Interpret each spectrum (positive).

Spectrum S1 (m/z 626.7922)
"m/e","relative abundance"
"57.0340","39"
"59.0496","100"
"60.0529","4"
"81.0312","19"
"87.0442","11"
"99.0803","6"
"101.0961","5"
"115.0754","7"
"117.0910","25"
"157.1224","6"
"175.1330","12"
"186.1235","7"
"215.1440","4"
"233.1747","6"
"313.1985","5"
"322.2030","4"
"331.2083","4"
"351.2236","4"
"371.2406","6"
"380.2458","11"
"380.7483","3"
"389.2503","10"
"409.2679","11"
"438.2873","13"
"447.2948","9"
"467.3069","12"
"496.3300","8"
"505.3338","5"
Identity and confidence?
Fragments with one fitting formula: 157.1224 C9H17O2+, 117.0910 C6H13O2+, 115.0754 C6H11O2+, 101.0961 C6H13O+, 99.0803 C6H11O+, 87.0442 C4H7O2+, 59.0496 C3H7O+. No formula scored well. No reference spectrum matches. Elutes at 630 s.

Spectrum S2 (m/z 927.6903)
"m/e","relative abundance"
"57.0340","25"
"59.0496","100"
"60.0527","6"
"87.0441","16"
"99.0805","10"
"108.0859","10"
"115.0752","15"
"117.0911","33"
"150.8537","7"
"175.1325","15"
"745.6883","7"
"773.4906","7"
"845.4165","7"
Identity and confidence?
Fragments with one fitting formula: 117.0911 C6H13O2+, 115.0752 C6H11O2+, 99.0805 C6H11O+, 87.0441 C4H7O2+, 59.0496 C3H7O+, 57.0340 C3H5O+. No formula scored well. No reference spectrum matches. Elutes at 631 s.

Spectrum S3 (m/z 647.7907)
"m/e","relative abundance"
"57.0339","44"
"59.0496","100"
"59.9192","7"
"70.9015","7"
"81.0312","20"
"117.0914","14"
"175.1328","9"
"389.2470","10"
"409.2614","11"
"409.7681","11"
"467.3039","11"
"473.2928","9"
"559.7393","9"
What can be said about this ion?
Fragments with one fitting formula: 117.0914 C6H13O2+, 59.0496 C3H7O+, 57.0339 C3H5O+. No formula scored well. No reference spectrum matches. Elutes at 646 s.

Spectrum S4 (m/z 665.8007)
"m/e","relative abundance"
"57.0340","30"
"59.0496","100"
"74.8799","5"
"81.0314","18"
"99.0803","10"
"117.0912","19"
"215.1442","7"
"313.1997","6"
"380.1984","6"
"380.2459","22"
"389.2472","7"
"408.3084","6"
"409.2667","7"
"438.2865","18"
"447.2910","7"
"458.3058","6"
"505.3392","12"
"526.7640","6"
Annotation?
Fragments with one fitting formula: 117.0912 C6H13O2+, 99.0803 C6H11O+, 59.0496 C3H7O+. No formula scored well. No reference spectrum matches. Elutes at 660 s.

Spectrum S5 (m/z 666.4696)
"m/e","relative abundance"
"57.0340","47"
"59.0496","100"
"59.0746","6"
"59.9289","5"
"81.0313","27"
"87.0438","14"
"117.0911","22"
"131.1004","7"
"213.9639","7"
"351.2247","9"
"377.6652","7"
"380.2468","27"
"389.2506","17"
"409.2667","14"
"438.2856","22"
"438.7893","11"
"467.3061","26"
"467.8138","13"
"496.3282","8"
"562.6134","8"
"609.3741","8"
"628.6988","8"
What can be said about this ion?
Fragments with one fitting formula: 117.0911 C6H13O2+, 87.0438 C4H7O2+, 59.0496 C3H7O+, 57.0340 C3H5O+. No formula scored well. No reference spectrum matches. Elutes at 661 s.

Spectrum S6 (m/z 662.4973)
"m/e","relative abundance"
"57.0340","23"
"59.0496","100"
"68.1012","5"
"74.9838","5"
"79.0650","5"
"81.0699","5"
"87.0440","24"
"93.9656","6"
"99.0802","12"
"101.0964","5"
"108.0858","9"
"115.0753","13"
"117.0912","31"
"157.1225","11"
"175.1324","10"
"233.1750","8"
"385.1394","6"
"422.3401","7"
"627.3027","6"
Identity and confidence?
Fragments with one fitting formula: 157.1225 C9H17O2+, 117.0912 C6H13O2+, 115.0753 C6H11O2+, 101.0964 C6H13O+, 99.0802 C6H11O+, 87.0440 C4H7O2+, 59.0496 C3H7O+. Ranked ion formulas (unconfirmed): C39H68NO7+ 0.25. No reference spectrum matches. Elutes at 664 s.

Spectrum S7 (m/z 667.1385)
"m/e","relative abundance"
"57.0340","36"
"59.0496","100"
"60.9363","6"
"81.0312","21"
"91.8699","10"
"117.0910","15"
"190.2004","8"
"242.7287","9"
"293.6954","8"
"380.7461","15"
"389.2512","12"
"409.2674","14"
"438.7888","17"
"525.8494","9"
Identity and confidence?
Fragments with one fitting formula: 117.0910 C6H13O2+, 59.0496 C3H7O+, 57.0340 C3H5O+. No formula scored well. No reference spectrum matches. Elutes at 666 s.

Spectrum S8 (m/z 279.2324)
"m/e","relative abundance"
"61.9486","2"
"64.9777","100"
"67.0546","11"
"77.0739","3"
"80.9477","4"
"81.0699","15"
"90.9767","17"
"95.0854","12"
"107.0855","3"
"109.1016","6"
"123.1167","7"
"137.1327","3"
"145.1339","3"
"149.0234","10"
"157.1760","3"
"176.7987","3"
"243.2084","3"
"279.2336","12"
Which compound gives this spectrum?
Ion formula probably C18H31O2+. This scan alone may not settle the call. Some main peaks are unassigned, so the spectrum may be mixed. Elutes at 716 s.

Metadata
Source given for the study: environmental samples
Instrument: Q Exactive
Preparation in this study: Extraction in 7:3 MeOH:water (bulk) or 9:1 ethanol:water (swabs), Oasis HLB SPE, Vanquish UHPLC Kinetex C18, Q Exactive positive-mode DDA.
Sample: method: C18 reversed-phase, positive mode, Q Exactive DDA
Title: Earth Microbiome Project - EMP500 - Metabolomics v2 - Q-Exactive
